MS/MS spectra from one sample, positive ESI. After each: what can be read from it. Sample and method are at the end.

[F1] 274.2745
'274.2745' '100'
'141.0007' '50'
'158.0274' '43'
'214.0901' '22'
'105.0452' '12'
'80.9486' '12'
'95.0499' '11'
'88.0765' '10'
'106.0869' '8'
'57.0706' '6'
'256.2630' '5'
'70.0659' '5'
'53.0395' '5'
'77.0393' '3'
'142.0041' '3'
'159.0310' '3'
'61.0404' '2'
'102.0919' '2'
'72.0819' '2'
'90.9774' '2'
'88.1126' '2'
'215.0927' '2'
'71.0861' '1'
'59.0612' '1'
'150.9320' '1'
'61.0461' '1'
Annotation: Fragment formulas: 57.0706 C4H9+, 53.0395 C4H5+. Composition C16H36NO2+; not identified further. Much of the strong signal is not assigned to this ion. Eluted at 14.7 min.

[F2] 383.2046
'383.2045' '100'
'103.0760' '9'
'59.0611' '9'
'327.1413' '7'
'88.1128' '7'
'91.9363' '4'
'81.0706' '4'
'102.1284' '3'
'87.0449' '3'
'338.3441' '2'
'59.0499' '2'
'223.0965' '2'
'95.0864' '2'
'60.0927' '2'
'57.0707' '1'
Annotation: Fragment formulas: 327.1413 C14H24NaO7+, 103.0760 C5H11O2+, 87.0449 C4H7O2+, 81.0706 C6H9+. Tentatively Tributyl citrate, CCCCOC(=O)CC(O)(CC(=O)OCCCC)C(=O)OCCCC (C18H32O7, [M+Na]+). Eluted at 15.0 min.

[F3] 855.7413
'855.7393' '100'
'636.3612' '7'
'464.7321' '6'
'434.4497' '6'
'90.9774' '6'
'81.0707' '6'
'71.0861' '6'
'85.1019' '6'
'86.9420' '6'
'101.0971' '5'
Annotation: Best ion formula, uncertain: C50H99N2O8+. Confidence 0.72. Eluted at 14.8 min.

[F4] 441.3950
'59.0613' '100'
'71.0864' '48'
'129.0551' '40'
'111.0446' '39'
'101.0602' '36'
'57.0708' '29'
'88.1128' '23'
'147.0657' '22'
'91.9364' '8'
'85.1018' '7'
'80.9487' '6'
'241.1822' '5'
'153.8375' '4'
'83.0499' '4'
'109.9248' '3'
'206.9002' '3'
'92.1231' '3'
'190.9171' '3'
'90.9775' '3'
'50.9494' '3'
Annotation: Ion C27H53O4+, likely [M+H]+ of C27H52O4; structure open. Likely class: Fatty Acyls. Confidence 0.90. Eluted at 14.7 min.
Ranked candidates for C27H52O4 [M+H]+: CCCCCCCCCCCCCOC(=O)CCCCC(=O)OCCCCCCCC (in silico) (0.14) | none of these (0.86)

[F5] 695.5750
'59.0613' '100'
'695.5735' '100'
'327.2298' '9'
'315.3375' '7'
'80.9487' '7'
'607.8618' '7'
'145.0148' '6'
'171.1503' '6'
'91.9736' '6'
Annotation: Best ion formula, uncertain: C47H76NaO2+. This scan alone may not settle the call. Much of the strong signal is not assigned to this ion. Eluted at 14.8 min.

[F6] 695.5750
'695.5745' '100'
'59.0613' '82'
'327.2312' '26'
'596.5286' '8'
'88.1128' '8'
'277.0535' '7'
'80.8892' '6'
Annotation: Best ion formula, uncertain: C47H76NaO2+. This scan alone may not settle the call. Eluted at 14.9 min.

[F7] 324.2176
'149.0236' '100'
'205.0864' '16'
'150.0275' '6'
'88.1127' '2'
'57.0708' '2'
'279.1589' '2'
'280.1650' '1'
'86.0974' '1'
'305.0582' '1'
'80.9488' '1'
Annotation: Tentatively 2-O-(3-methylbutyl) 1-O-pentyl benzene-1,2-dicarboxylate, CCCCCOC(=O)c1ccccc1C(=O)OCCC(C)C or a related isomer (C18H26O4, [M+NH4]+). Likely class: Benzene and substituted derivatives. Confidence 0.51. Eluted at 14.8 min.

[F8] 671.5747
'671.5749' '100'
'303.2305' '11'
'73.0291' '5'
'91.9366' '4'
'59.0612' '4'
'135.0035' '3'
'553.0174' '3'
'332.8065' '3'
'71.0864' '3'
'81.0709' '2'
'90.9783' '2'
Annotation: A weak lead: CE 18:2, C45H76O2, [M+Na]+. This scan alone may not settle the call. Confidence 0.55. Eluted at 15.0 min.

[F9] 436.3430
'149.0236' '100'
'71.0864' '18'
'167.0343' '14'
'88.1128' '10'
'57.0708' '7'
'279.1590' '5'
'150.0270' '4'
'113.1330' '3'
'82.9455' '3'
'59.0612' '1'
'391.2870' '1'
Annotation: Ion C26H46NO4+, likely [M+NH4]+ of C26H42O4; structure open. Likely class: Benzene and substituted derivatives. Confidence 0.92. Eluted at 15.0 min.
Ranked candidates for C26H42O4 [M+NH4]+: Dinonyl phthalate, CCCCCCCCCOC(=O)c1ccccc1C(=O)OCCCCCCCCC (0.11) | Octyl decyl phthalate, CCCCCCCCCCOC(=O)c1ccccc1C(=O)OCCCCCCCC (0.05) | 1-O-heptyl 2-O-undecyl benzene-1,2-dicarboxylate, CCCCCCCCCCCOC(=O)c1ccccc1C(=O)OCCCCCCC (0.04) | bis(2-ethylheptyl) benzene-1,2-dicarboxylate, CCCCCC(CC)COC(=O)c1ccccc1C(=O)OCC(CC)CCCCC (0.03) | none of these (0.77)

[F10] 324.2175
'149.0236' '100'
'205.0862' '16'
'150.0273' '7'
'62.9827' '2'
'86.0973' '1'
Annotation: Tentatively 2-O-(3-methylbutyl) 1-O-pentyl benzene-1,2-dicarboxylate, CCCCCOC(=O)c1ccccc1C(=O)OCCC(C)C or a related isomer (C18H26O4, [M+NH4]+). Likely class: Benzene and substituted derivatives. Confidence 0.51. Eluted at 15.2 min.

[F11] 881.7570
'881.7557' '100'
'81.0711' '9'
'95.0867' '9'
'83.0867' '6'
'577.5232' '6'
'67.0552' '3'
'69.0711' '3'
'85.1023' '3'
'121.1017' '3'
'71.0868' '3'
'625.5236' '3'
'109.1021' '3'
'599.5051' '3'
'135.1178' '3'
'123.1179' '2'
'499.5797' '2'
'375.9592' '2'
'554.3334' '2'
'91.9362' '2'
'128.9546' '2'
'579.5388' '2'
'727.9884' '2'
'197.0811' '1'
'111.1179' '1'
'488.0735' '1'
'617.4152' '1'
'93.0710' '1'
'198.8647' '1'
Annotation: Main product ions: 95.0867 C7H11+, 81.0711 C6H9+. Ion C55H102NaO6+, likely [M+Na]+ of C55H102O6; structure open. Likely class: Glycerolipids. Confidence 0.87. Eluted at 14.8 min.

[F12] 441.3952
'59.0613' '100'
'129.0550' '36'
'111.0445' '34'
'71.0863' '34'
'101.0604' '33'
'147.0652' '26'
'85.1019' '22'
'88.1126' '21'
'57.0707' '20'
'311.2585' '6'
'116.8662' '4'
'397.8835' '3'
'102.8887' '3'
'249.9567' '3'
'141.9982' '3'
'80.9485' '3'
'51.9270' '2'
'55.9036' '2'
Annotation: Fragments: 129.0550 C6H9O3+, 111.0445 C6H7O2+. Ion C27H53O4+, likely [M+H]+ of C27H52O4; structure open. Likely class: Fatty Acyls. Confidence 0.90. Eluted at 14.9 min.
Ranked candidates for C27H52O4 [M+H]+: CCCCCCCCCCCCCOC(=O)CCCCC(=O)OCCCCCCCC (in silico) (0.14) | none of these (0.86)

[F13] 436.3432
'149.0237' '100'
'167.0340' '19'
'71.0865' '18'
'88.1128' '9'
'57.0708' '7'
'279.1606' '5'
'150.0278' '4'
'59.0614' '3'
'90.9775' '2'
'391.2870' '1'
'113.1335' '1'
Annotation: Ion C26H46NO4+, likely [M+NH4]+ of C26H42O4; structure open. Likely class: Benzene and substituted derivatives. Confidence 0.92. Eluted at 14.9 min.
Ranked candidates for C26H42O4 [M+NH4]+: Dinonyl phthalate, CCCCCCCCCOC(=O)c1ccccc1C(=O)OCCCCCCCCC (0.11) | Octyl decyl phthalate, CCCCCCCCCCOC(=O)c1ccccc1C(=O)OCCCCCCCC (0.05) | 1-O-heptyl 2-O-undecyl benzene-1,2-dicarboxylate, CCCCCCCCCCCOC(=O)c1ccccc1C(=O)OCCCCCCC (0.04) | bis(2-ethylheptyl) benzene-1,2-dicarboxylate, CCCCCC(CC)COC(=O)c1ccccc1C(=O)OCC(CC)CCCCC (0.03) | none of these (0.77)

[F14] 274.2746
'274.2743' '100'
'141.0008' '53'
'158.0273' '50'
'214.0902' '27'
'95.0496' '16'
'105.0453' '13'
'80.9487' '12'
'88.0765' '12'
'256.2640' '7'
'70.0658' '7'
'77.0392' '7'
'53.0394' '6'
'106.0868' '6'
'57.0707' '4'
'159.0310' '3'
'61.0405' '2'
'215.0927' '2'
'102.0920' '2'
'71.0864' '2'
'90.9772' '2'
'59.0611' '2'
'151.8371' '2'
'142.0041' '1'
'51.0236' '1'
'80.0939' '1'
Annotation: Precursor loses H2O to 256.2640. Fragment formulas: 256.2640 C16H34NO+, 53.0394 C4H5+. Composition C16H36NO2+; not identified further. Much of the strong signal is not assigned to this ion. Eluted at 15.1 min.

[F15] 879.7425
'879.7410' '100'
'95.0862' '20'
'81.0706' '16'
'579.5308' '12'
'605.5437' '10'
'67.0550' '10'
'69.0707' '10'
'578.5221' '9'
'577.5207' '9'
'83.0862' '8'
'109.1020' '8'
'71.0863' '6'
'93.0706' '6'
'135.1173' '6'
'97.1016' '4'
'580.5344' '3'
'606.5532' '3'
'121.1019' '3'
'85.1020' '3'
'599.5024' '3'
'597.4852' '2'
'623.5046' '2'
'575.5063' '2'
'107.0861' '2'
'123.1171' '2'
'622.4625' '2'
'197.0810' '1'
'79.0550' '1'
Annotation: Ion C55H100NaO6+, likely [M+Na]+ of C55H100O6; structure open. Likely class: Glycerolipids. This scan alone may not settle the call. Confidence 0.75. Eluted at 15.1 min.

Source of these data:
Sample origin: Homo sapiens
Material: plasma
Extract: chloroform/methanol (2:1)
Data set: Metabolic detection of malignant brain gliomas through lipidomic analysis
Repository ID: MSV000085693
